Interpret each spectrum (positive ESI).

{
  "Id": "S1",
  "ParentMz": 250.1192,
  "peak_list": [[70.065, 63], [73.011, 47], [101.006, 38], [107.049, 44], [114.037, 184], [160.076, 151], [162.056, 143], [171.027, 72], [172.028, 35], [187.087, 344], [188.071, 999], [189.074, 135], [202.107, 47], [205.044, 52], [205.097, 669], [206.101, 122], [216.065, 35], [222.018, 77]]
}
Composition C10H17N3NaO3+; not identified further. This ion alone may not settle the call. Much of the strong signal is not assigned to this ion. RT 650 s.

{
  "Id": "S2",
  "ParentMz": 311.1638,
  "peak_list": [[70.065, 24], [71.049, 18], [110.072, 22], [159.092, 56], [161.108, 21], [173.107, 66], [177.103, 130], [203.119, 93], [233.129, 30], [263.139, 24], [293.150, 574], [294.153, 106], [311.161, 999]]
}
Precursor loses H2O to 293.150. Tentative formulas, best first: C15H23N2O5+ (78% of fragment height). If right, neutral C15H22N2O5, [M+H]+. Assuming C15H23N2O5+: main product ions: 293.150 C15H21N2O4+, 177.103 C10H13N2O+. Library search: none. RT 640 s.

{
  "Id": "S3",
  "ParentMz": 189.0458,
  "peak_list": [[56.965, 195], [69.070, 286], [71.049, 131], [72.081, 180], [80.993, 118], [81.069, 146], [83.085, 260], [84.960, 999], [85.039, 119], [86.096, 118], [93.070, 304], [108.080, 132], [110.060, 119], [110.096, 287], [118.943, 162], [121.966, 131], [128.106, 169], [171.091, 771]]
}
No confident formula. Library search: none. RT 614 s.

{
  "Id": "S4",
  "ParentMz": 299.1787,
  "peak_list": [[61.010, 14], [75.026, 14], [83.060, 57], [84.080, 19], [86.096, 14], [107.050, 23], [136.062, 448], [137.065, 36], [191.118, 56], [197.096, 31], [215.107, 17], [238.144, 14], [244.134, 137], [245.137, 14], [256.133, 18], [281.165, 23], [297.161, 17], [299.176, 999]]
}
Main product ions: 244.134 C15H18NO2+, 83.060 C4H7N2+. Ion formula probably C18H23N2O2+. RT 630 s.

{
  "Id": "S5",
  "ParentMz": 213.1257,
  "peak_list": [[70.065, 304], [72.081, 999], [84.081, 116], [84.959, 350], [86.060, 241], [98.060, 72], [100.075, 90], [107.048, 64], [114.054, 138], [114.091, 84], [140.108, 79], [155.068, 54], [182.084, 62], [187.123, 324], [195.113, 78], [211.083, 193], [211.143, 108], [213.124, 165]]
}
Precursor loses C5H7NO3 to 84.081. Assigned ions: 114.054 C5H8NO2+, 86.060 C4H8NO+, 72.081 C4H10N+, 70.065 C4H8N+. Likely formula C10H16N2O3 ([M+H]+, ion C10H17N2O3+). RT 619 s.

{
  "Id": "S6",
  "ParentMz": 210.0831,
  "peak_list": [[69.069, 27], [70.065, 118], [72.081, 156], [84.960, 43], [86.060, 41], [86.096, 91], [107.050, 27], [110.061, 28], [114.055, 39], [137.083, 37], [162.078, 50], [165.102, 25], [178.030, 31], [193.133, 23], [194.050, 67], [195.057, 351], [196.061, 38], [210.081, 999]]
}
Precursor loses CH4S to 162.078. Ion formula probably C7H16NO4S+. This spectrum alone may not be enough to confirm it. RT 617 s.
Chance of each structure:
3[N-Morpholino]propane sulfonic acid, O=S(=O)(O)CCCN1CCOCC1 as [M+H]+: 0.30
CC(=O)[N+](C)(C)CCCS(=O)(=O)O as [M]+ (in silico): 0.03
not listed: 0.67

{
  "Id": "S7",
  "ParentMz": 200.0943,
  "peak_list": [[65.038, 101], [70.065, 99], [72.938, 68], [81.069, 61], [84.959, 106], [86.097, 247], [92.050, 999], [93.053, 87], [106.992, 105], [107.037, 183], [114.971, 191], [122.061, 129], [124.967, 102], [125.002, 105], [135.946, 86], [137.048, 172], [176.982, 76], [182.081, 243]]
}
Precursor loses H2O to 182.081. Assigned ions: 182.081 C9H12NO3+, 122.061 C7H8NO+, 92.050 C6H6N+, 86.097 C5H12N+, 70.065 C4H8N+, 65.038 C5H5+. Ion formula probably C9H14NO4+. RT 616 s.

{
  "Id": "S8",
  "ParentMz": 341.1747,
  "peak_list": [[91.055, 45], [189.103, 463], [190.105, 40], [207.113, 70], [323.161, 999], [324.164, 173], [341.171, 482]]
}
Precursor loses H2O to 323.161. Fragments: 323.161 C16H23N2O5+, 189.103 C11H13N2O+. Ion formula probably C16H25N2O6+. RT 617 s.

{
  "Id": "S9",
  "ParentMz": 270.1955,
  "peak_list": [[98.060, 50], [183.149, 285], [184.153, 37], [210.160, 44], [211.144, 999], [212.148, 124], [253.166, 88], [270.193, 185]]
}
Fragment formulas: 253.166 C12H21N4O2+, 211.144 C11H19N2O2+, 183.149 C10H19N2O+. Tentatively cyclo(L-Leu-Arg), CC(C)CC1NC(=O)C(CCCNC(=N)N)NC1=O or a related isomer (C12H23N5O2, [M+H]+). RT 630 s.
Chance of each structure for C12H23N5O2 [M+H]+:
cyclo(L-Leu-Arg), CC(C)CC1NC(=O)C(CCCNC(=N)N)NC1=O: 0.20
CCC(C)C1NC(=O)C(CCCNC(=N)N)NC1=O (in silico): 0.08
not listed: 0.72

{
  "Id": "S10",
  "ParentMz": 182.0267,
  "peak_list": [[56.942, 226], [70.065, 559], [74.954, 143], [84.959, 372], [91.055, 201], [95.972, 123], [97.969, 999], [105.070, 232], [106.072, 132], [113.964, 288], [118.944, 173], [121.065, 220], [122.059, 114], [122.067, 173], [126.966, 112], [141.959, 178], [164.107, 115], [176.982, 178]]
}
Fragment formulas: 97.969 C3NOS+, 70.065 C4H8N+. Ion formula probably C6H9NNaO2S+. Much of the strong signal is not assigned to this ion. RT 643 s.

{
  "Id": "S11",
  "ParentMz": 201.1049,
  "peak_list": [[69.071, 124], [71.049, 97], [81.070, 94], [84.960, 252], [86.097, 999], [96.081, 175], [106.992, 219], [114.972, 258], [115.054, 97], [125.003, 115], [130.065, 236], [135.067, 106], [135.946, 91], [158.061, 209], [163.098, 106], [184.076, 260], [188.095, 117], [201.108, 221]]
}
Precursor loses NH3 to 184.076. Ion formula probably C12H13N2O+. This scan alone may not settle the call. RT 656 s.

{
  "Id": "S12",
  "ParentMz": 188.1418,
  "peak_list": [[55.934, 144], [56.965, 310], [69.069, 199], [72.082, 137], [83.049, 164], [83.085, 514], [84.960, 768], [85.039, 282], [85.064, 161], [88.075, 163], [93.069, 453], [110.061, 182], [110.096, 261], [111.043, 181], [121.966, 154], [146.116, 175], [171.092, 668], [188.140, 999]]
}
By mass alone: 110.096 C7H12N+, 83.085 C6H11+, 69.069 C5H9+. No confident formula. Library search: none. RT 615 s.

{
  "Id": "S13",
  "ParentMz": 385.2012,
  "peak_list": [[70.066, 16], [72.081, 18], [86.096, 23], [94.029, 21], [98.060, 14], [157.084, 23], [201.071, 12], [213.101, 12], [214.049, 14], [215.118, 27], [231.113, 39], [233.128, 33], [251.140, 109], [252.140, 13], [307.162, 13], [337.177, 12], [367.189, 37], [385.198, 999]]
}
Precursor loses H2O to 367.189. By mass alone: 94.029 C5H4NO+, 86.096 C5H12N+, 72.081 C4H10N+, 70.066 C4H8N+. No confident formula. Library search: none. RT 611 s.

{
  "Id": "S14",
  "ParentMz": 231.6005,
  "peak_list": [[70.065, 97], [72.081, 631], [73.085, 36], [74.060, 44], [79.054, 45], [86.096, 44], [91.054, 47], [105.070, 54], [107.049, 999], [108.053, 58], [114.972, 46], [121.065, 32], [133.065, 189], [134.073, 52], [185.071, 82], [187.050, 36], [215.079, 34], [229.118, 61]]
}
No confident formula. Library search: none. RT 632 s.

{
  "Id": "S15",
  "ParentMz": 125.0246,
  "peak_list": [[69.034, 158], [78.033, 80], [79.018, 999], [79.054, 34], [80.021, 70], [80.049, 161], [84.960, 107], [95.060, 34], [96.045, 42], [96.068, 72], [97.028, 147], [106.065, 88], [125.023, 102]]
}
Precursor loses CO to 97.028, CH2O2 to 79.018. Ion formula probably C6H5O3+. This spectrum alone may not be enough to confirm it. RT 605 s.
Chance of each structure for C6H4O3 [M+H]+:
2,5-Furandicarboxaldehyde, O=Cc1ccc(C=O)o1: 0.25
2-oxopyran-4-carbaldehyde, O=Cc1ccoc(=O)c1: 0.09
oxepine-2,7-dione, O=c1ccccc(=O)o1: 0.07
7,8-dioxabicyclo[4.2.0]octa-1,3,5-trien-2-ol, Oc1cccc2ooc12: 0.06
O=c1ccccoc1=O (in silico): 0.03
not listed: 0.50

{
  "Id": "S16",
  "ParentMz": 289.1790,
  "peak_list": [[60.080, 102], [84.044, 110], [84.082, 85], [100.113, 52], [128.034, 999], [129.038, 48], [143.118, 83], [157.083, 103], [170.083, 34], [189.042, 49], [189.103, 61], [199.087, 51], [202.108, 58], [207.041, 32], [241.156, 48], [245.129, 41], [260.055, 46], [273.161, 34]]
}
By mass alone: 100.113 C6H14N+, 84.082 C5H10N+, 84.044 C4H6NO+, 60.080 C3H10N+. No confident formula. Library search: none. RT 611 s.

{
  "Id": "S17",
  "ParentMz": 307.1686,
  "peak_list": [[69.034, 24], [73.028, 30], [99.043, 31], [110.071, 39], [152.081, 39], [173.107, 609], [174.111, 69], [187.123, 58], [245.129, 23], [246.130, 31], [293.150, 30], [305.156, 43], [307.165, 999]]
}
By mass alone: 173.107 C11H13N2+. Tentative formulas, best first: C16H23N2O4+ (61% of fragment height). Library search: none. RT 634 s.

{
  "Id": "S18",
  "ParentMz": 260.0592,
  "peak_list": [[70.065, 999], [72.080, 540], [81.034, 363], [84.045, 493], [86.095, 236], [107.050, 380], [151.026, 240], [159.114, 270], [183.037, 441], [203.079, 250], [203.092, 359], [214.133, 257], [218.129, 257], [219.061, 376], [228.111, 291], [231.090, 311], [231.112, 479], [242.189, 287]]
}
By mass alone: 107.050 C7H7O+, 84.045 C4H6NO+, 81.034 C5H5O+, 72.080 C4H10N+, 70.065 C4H8N+. Tentative formulas, best first: C13H10NO5+ (39% of fragment height). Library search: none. RT 608 s.

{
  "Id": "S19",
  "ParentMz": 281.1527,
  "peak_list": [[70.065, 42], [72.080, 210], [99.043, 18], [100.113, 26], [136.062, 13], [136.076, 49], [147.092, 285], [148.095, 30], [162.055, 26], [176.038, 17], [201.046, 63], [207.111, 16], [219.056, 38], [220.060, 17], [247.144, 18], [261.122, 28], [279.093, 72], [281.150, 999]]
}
By mass alone: 147.092 C9H11N2+, 100.113 C6H14N+, 72.080 C4H10N+, 70.065 C4H8N+. Tentative formulas, best first: C14H21N2O4+ (61% of fragment height). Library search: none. RT 610 s.

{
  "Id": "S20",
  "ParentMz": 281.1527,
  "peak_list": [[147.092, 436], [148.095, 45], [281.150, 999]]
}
Likely formula C14H20N2O4 ([M+H]+, ion C14H21N2O4+). This scan alone may not settle the call. RT 652 s.
Chance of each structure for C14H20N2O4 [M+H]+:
Val-Tyr, CC(C)C(N)C(=O)NC(Cc1ccc(O)cc1)C(=O)O: 0.33
CCCC(N)C(=O)NC(Cc1ccc(O)cc1)C(=O)O: 0.05
CC(C)NCC(=O)NC(Cc1ccc(O)cc1)C(=O)O: 0.04
CCCNCC(=O)NC(Cc1ccc(O)cc1)C(=O)O: 0.04
not listed: 0.54

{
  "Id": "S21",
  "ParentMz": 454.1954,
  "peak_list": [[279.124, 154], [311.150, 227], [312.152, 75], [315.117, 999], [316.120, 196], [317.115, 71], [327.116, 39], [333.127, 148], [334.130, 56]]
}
No confident formula. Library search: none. RT 620 s.

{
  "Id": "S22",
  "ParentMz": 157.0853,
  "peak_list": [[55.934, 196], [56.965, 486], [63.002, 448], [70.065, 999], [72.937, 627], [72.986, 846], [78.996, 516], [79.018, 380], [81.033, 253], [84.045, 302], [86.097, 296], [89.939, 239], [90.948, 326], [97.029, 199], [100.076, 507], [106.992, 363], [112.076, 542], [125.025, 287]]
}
By mass alone: 84.045 C4H6NO+. No confident formula. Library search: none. RT 605 s.

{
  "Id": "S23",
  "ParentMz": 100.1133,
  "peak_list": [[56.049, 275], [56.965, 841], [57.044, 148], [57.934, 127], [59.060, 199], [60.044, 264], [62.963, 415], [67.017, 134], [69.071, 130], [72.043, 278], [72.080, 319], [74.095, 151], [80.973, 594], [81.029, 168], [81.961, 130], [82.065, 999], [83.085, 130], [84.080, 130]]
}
Precursor loses NH3 to 83.085, C2H4 to 72.080, CH5N to 69.071. Assigned ions: 72.080 C4H10N+, 69.071 C5H9+, 56.049 C3H6N+. Likely formula C6H13N ([M+H]+, ion C6H14N+). RT 612 s.

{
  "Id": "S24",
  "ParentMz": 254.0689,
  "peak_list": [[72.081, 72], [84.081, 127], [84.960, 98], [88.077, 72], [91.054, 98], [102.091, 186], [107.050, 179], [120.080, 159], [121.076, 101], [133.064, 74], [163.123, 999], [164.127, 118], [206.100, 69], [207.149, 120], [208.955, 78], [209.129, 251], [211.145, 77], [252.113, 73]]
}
By mass alone: 121.076 C7H9N2+, 120.080 C8H10N+, 107.050 C7H7O+, 91.054 C7H7+, 84.081 C5H10N+. No confident formula. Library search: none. RT 626 s.

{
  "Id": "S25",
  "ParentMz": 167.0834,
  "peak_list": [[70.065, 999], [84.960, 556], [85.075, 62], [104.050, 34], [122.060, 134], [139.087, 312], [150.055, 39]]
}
Precursor loses CO to 139.087, CH3NO to 122.060. Fragments: 139.087 C7H11N2O+, 122.060 C7H8NO+, 85.075 C4H9N2+, 70.065 C4H8N+. Likely formula C8H10N2O2 ([M+H]+, ion C8H11N2O2+). RT 620 s.
Chance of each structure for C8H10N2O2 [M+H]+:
C=C1NC(=O)C2CCCN2C1=O: 0.18
not listed: 0.82

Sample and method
Organism: Nocardia
MS platform: maXis
Preparation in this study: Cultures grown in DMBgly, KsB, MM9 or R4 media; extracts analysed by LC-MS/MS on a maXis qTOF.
Sample metadata: strain: IFM0406; medium: MM9
Study: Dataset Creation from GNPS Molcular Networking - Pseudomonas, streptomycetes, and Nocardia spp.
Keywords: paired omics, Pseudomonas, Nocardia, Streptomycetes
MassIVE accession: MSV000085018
